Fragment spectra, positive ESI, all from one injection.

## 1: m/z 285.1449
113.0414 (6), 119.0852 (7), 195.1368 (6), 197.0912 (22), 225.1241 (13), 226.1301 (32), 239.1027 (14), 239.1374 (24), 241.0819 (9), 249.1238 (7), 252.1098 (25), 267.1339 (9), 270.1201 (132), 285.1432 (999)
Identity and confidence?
Best ion formula, uncertain: C16H22NaO3+. Elutes at 0.7 min.

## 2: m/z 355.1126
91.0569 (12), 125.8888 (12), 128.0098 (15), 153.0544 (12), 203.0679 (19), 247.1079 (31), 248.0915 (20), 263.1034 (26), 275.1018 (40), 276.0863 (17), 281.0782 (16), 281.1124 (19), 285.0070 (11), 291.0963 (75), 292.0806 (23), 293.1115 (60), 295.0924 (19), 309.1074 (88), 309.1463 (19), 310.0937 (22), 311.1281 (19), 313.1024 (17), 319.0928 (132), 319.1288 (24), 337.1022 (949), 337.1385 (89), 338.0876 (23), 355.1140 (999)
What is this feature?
Likely formula C15H18N2O8 ([M+H]+, ion C15H19N2O8+). Elutes at 1.1 min.
Peak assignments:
- 355.1140 C15H19N2O8+ (precursor)
- 337.1022 C15H17N2O7+ loss of H2O
- 309.1074 C14H17N2O6+ loss of CH2O2
- 293.1115 C14H17N2O5+ loss of CH2O3
- 291.0963 C14H15N2O5+ loss of CH2O2 + H2O
- 275.1018 C14H15N2O4+ loss of CH4O4
Structure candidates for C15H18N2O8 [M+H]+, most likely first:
- 8% O=C(O)CCCC(NC=CC1=CC(C(=O)O)=NC(C(=O)O)C1)C(=O)O (in silico)
- 4% Nc1c(CC(=O)O)c(N)c(CC(=O)O)c(CC(=O)O)c1CCC(=O)O
- 3% Nc1c(CCC(=O)O)c(CC(=O)O)c(N)c(CC(=O)O)c1CC(=O)O
- 85% something else

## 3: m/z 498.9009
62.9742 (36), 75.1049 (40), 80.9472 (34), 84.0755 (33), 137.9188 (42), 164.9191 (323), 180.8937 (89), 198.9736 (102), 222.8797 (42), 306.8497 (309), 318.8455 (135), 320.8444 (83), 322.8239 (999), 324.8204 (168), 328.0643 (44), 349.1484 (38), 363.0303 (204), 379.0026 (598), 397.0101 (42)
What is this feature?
Likely inorganic or metal-containing ion. Elutes at 0.6 min.

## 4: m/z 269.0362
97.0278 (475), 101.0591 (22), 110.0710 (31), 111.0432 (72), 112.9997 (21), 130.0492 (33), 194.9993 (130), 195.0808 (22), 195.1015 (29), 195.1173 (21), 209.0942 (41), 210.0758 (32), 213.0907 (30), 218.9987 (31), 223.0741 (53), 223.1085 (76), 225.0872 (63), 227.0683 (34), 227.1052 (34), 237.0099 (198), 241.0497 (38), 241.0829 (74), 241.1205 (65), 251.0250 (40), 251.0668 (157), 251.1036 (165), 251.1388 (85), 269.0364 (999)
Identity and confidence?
Neutral losses: CH4O to 237.0099. By mass alone: 130.0492 C5H8NO3+. Elutes at 0.9 min.

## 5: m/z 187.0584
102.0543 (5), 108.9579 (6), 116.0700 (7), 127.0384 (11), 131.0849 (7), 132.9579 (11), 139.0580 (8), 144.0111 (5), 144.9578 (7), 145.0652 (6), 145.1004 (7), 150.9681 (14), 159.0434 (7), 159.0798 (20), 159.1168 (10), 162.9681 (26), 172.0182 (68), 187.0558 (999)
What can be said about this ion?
By mass alone: 127.0384 C6H7O3+. Elutes at 0.9 min.

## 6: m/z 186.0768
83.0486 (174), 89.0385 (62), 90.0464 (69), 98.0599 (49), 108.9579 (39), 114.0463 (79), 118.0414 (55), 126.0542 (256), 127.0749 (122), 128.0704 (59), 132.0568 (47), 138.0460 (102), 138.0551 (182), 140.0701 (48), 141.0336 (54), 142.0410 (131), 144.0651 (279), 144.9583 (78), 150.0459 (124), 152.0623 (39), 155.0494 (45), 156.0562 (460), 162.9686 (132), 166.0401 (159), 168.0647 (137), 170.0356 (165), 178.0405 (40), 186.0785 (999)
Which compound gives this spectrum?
Neutral losses: H2O to 168.0647, C2H2O to 144.0651, CH2O2 to 140.0701. By mass alone: 168.0647 C8H10NO3+, 144.0651 C6H10NO3+, 140.0701 C7H10NO2+, 128.0704 C6H10NO2+, 127.0749 C7H11O2+, 126.0542 C6H8NO2+, 98.0599 C5H8NO+, 83.0486 C5H7O+. Elutes at 0.8 min.

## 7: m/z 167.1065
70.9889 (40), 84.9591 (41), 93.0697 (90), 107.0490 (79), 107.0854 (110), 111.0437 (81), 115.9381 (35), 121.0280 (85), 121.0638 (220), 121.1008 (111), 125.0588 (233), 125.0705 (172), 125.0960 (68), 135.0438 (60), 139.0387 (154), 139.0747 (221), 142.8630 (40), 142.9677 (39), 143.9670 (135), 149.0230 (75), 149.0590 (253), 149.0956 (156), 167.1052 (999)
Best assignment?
Likely formula C10H14O2 ([M+H]+, ion C10H15O2+). Elutes at 0.6 min.
Peak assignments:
- 167.1052 C10H15O2+ (precursor)
- 149.0956 C10H13O+ loss of H2O
- 139.0747 C8H11O2+ loss of C2H4
- 125.0960 C8H13O+ loss of C2H2O
- 125.0588 C7H9O2+ loss of C3H6
- 121.1008 C9H13+ loss of CH2O2
- 121.0638 C8H9O+ loss of C2H6O
- 111.0437 C6H7O2+ loss of C4H8
- 107.0854 C8H11+ loss of C2H4O2
- 107.0490 C7H7O+ loss of C3H8O
- 93.0697 C7H9+ loss of C3H6O2

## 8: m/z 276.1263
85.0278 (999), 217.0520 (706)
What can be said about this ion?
Best ion formula, uncertain: C12H22NO4S+. A better scan would help confirm this. Elutes at 0.7 min.
Peak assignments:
- 217.0520 C9H13O4S+ loss of C3H9N
- 85.0278 C4H5O2+

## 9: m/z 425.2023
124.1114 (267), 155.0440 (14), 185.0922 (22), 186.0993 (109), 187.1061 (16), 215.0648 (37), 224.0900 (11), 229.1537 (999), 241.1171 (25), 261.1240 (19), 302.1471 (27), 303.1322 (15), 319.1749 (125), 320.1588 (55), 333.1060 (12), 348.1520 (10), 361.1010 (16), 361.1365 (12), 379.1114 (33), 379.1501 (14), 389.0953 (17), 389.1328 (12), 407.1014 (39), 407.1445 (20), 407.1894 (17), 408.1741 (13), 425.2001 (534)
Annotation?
Tentative formulas, best first: C19H29N4O7+ (65% of fragment height). Top candidate: [M+H]+ of C19H28N4O7. Assuming C19H29N4O7+: main product ions: 320.1588 C16H22N3O4+, 319.1749 C16H23N4O3+, 229.1537 C11H21N2O3+, 124.1114 C8H14N+. Elutes at 1.0 min.

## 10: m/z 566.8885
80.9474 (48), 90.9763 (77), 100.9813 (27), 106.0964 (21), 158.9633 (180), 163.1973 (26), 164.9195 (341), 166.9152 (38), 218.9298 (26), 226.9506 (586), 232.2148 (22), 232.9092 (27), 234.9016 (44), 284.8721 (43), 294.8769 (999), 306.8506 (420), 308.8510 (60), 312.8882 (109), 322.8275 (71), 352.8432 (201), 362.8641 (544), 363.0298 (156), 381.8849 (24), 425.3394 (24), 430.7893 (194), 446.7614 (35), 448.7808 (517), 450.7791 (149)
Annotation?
Likely inorganic or metal-containing ion. Elutes at 0.6 min.

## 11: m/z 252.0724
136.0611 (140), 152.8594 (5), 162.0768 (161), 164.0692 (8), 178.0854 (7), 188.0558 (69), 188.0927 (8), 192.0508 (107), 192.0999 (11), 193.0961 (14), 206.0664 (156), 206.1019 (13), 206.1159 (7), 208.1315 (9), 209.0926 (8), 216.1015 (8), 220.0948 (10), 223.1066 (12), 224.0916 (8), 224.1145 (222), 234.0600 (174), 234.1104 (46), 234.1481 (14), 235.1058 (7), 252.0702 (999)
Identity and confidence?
Likely formula C9H9N5O4 ([M+H]+, ion C9H10N5O4+). Elutes at 1.0 min.
Peak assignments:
- 252.0702 C9H10N5O4+ (precursor)
- 206.0664 C8H8N5O2+ loss of CH2O2
- 192.0508 C7H6N5O2+ loss of C2H4O2
- 188.0558 C8H6N5O+ loss of CH2O2 + H2O
- 162.0768 C7H8N5+ loss of C2H2O4
- 136.0611 C5H6N5+
Structure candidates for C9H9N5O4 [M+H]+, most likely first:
- 48% 2-(9H-purin-6-ylamino)butanedioic acid, O=C(O)CC(Nc1ncnc2[nH]cnc12)C(=O)O
- 3% O=C(O)CC(N=c1ncnc2[nH][nH]cc1-2)C(=O)O (in silico)
- 49% something else

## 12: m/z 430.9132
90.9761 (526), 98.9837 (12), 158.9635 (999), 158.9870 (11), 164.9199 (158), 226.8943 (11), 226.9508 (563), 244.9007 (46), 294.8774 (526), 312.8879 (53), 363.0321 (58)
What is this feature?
Probably not a sample metabolite as such: salt cluster ion, C6H6O12Na7+. Elutes at 0.6 min.

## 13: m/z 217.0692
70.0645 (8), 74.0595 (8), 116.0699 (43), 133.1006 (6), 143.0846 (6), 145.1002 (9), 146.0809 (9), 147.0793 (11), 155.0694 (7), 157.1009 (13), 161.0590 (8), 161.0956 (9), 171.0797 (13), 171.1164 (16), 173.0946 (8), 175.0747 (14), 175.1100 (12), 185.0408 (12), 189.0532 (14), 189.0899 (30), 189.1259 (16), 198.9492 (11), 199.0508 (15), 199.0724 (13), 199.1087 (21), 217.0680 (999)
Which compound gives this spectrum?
By mass alone: 157.1009 C12H13+, 155.0694 C8H11O3+, 147.0793 C10H11O+, 74.0595 C3H8NO+, 70.0645 C4H8N+. Elutes at 0.9 min.

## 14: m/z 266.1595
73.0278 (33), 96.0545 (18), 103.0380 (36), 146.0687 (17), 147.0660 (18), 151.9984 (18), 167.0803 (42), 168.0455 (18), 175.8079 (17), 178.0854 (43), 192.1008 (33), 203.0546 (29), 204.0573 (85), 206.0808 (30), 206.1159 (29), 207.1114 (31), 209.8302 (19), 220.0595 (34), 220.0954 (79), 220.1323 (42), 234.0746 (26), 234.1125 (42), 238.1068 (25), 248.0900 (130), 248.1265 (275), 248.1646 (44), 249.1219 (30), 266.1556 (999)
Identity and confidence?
Best ion formula, uncertain: C11H24NO6+. This spectrum alone may not be enough to confirm it. Elutes at 0.8 min.

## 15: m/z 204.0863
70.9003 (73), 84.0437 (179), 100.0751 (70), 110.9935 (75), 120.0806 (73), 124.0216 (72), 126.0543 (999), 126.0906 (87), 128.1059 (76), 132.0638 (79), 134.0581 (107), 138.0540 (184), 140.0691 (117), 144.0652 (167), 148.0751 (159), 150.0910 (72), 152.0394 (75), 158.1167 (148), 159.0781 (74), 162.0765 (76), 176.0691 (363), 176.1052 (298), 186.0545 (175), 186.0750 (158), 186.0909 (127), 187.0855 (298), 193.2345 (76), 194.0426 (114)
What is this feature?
Neutral losses: H2O to 186.0750, C2H4O2 to 144.0652, CH2O2 + H2O to 140.0691. By mass alone: 162.0765 C7H8N5+, 150.0910 C9H12NO+, 144.0652 C6H10NO3+, 138.0540 C7H8NO2+, 126.0906 C7H12NO+, 126.0543 C6H8NO2+, 100.0751 C5H10NO+, 84.0437 C4H6NO+. Elutes at 1.0 min.

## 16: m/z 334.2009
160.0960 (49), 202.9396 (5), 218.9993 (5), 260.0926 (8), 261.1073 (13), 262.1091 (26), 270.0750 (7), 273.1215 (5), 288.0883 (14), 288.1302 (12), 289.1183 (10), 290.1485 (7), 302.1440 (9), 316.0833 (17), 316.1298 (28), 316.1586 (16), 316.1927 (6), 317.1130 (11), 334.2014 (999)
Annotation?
Best ion formula, uncertain: C19H28NO4+. This spectrum alone may not be enough to confirm it. Elutes at 1.1 min.

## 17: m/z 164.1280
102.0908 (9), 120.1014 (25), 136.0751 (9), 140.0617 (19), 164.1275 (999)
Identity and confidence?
[M]+ of C7H18NO3, probably tris(2-hydroxyethyl)-methylazanium, C[N+](CCO)(CCO)CCO. Elutes at 0.6 min.
Peak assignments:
- 164.1275 C7H18NO3+ (precursor)
- 120.1014 C5H14NO2+ loss of C2H4O
- 102.0908 C5H12NO+ loss of C2H6O2
Structure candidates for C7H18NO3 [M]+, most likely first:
- 77% tris(2-hydroxyethyl)-methylazanium, C[N+](CCO)(CCO)CCO
- 23% something else

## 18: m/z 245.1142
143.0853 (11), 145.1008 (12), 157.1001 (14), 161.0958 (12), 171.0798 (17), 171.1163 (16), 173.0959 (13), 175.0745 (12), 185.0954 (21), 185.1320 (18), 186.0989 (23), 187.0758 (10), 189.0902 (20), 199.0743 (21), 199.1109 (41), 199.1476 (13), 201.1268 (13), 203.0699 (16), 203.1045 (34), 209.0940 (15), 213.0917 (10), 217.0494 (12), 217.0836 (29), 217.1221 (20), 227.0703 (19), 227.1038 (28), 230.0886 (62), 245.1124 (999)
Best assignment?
Neutral losses: H2O to 227.1038. By mass alone: 157.1001 C12H13+, 145.1008 C11H13+. Elutes at 0.8 min.

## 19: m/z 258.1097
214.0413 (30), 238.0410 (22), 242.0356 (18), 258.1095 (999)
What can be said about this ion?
Best ion formula, uncertain: C8H21NO6P+. A better scan would help confirm this. Elutes at 0.6 min.

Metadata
Source given for the study: environmental samples
MS platform: LTQ Orbitrap Elite
Preparation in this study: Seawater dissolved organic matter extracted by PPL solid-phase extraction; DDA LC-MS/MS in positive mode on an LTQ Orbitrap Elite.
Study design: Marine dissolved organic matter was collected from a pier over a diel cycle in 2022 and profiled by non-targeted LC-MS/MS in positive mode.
Run details: extract: PPL solid-phase extraction; method: positive mode DDA LC-MS/MS, LTQ Orbitrap Elite; setting: coastal pier, diel sampling; material: seawater dissolved organic matter
Title: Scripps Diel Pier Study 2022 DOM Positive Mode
Keywords: DOM, Non-targeted LC-MS/MS, marine, diel
Repository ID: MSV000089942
